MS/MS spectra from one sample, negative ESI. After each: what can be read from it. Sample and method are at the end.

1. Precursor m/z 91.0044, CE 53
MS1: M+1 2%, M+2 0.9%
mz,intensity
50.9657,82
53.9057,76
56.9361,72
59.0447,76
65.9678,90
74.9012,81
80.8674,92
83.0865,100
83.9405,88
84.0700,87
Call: Likely inorganic or metal-containing ion. Retention time: 1732 s.

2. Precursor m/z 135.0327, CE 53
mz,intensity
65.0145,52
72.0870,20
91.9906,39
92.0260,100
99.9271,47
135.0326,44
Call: Precursor loses HNCO to 92.0260. Small ions: 92.0260 C4H2N3-. Formula: undetermined. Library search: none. The spectrum may be mixed. Retention time: 1971 s.

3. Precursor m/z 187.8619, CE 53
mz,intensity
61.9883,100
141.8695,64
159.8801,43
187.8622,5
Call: Likely inorganic or metal-containing ion. Retention time: 1700 s.

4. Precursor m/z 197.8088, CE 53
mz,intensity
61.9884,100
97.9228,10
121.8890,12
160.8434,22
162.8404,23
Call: Likely inorganic or metal-containing ion. Retention time: 1656 s.

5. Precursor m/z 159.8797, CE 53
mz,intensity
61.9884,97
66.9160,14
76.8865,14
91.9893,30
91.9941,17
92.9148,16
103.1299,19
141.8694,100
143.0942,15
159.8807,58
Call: Precursor loses H2O to 141.8694. Formula: undetermined. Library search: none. Retention time: 1682 s.

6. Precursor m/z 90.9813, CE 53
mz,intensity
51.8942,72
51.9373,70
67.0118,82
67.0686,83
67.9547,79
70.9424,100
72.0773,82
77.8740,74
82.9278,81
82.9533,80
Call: Likely inorganic or metal-containing ion. The spectrum may be mixed. Retention time: 1849 s.

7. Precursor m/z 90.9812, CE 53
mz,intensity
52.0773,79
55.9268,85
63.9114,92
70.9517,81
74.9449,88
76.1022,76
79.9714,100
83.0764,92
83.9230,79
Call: Likely inorganic or metal-containing ion. The spectrum may be mixed. Retention time: 1727 s.

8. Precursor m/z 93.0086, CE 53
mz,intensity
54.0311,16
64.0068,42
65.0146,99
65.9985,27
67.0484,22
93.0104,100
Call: Precursor loses HCN to 65.9985, CO to 65.0146. Formula: undetermined. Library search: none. Retention time: 1929 s.

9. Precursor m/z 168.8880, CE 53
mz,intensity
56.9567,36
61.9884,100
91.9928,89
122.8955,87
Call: Likely inorganic or metal-containing ion. This scan alone may not settle the call. The spectrum may be mixed. Retention time: 1653 s.

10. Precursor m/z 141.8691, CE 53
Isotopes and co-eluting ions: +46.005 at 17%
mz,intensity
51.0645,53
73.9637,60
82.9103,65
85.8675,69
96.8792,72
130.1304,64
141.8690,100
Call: Likely inorganic or metal-containing ion. Retention time: 1669 s.

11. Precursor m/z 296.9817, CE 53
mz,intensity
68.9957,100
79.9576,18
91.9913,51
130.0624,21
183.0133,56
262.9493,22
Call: Best ion formula, uncertain: C5H4F6NaO6-. Another ion of the same compound would help confirm this. Retention time: 1836 s.

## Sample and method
Organism: Mus musculus
Mass spectrometer: Thermo Q Exactive Orbitrap
Preparation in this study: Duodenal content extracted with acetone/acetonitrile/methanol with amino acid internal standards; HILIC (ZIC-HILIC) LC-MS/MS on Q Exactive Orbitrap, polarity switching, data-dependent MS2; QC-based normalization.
Material: duodenum intestinal content
Treatment: intracerebroventricular leptin
Dose: 3 µg per mouse
Time: 4 h after injection
This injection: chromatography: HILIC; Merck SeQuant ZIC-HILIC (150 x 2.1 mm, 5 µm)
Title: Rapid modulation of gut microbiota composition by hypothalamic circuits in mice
